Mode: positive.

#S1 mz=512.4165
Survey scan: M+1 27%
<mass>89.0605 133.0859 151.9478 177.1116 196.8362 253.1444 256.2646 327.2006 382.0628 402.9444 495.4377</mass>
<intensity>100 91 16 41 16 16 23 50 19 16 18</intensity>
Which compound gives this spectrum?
Ion formula probably C26H58NO8+. This scan alone may not settle the call. Estimated probability 0.87. Eluted at 19.5 min. Collision energy 25.
Peaks: 89.0605 = C4H9O2+; 133.0859 = C6H13O3+; 253.1444 = C14H21O4+; 256.2646 = C16H34NO+

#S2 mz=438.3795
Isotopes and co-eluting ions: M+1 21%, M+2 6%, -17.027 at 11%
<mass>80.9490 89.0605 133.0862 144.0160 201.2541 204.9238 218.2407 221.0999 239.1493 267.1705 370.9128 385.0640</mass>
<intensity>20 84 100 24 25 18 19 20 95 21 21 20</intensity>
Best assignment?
Ion C23H52NO6+, likely [M+NH4]+ of C23H48O6; structure open. This scan alone may not settle the call. Estimated probability 0.71. Eluted at 19.5 min. Collision energy 25.
Possible structures for C23H48O6 [M+NH4]+ (probability): 2-[2-[2-[2-(2-tridecoxyethoxy)ethoxy]ethoxy]ethoxy]ethanol, CCCCCCCCCCCCCOCCOCCOCCOCCOCCO, p=22%; none of these, p=78%
Peaks: 239.1493 = C10H23O6+

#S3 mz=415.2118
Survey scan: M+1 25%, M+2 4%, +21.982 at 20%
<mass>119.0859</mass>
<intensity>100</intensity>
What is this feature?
Ion formula probably C24H31O6+. Estimated probability 0.88. Eluted at 19.6 min. Collision energy 25.
Possible structures for C24H30O6 [M+H]+ (probability): CCc1ccc(C2OC3COC(c4ccc(CC)cc4)OC3C(C(O)CO)O2)cc1, p=30%; Dimethyldibenzylidene sorbitol, Cc1ccc(C2OC3COC(c4ccc(C)c(C)c4)OC3C(C(O)CO)O2)cc1C, p=13%; none of these, p=57%
Peaks: 119.0859 = C9H11+

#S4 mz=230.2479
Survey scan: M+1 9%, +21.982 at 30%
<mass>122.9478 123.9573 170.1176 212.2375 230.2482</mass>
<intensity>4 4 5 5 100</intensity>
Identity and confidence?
The ion is C14H32NO+. Eluted at 19.6 min. Collision energy 25.

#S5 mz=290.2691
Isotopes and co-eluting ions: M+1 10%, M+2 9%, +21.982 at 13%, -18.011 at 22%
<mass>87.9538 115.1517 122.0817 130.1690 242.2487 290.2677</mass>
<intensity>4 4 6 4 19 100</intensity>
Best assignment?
Candidate ion formulas, none certain: C16H36NO3+ (54% of fragment height). Assuming C16H36NO3+: fragment formulas: 242.2487 C15H32NO+, 122.0817 C4H12NO3+. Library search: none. Eluted at 19.6 min. Collision energy 25.

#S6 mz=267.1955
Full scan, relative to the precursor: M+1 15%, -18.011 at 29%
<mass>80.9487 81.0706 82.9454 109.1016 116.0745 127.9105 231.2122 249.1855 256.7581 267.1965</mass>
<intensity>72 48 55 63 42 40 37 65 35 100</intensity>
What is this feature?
Ion formula probably C16H27O3+. Some main peaks are unassigned, so the spectrum may be mixed. Eluted at 19.7 min. Collision energy 25.

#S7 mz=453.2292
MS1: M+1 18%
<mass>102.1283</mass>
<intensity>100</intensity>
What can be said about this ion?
Fragments with one fitting formula: 102.1283 C6H16N+. Candidate ion formulas, none certain: C28H29N4O2+ (62% of fragment height). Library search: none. Eluted at 19.7 min. Collision energy 25.

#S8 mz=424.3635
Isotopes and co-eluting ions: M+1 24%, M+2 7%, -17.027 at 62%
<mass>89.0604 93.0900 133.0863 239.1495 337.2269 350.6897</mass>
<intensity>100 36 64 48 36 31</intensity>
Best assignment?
[M+NH4]+ of C22H46O6; probably Laureth-5, CCCCCCCCCCCCOCCOCCOCCOCCOCCO or a near isomer. Estimated probability 0.87. Eluted at 19.9 min. Collision energy 25.
Possible structures for C22H46O6 [M+NH4]+ (probability): Laureth-5, CCCCCCCCCCCCOCCOCCOCCOCCOCCO, p=50%; CCCCCCCCCCC(C)OCCOCCOCCOCCOCCO, p=6%; none of these, p=44%
Peaks: 239.1495 = C10H23O6+

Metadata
Source: Homo sapiens
MS platform: Thermo Q Exactive Orbitrap
This injection: medium: DMEM with 10% fetal bovine serum; extract: methanol-chloroform lipid extraction; method: positive ion mode; material: renal cancer cells; strain: RCC4; genotype: STBD1 knockdown (shSTBD1)
Title: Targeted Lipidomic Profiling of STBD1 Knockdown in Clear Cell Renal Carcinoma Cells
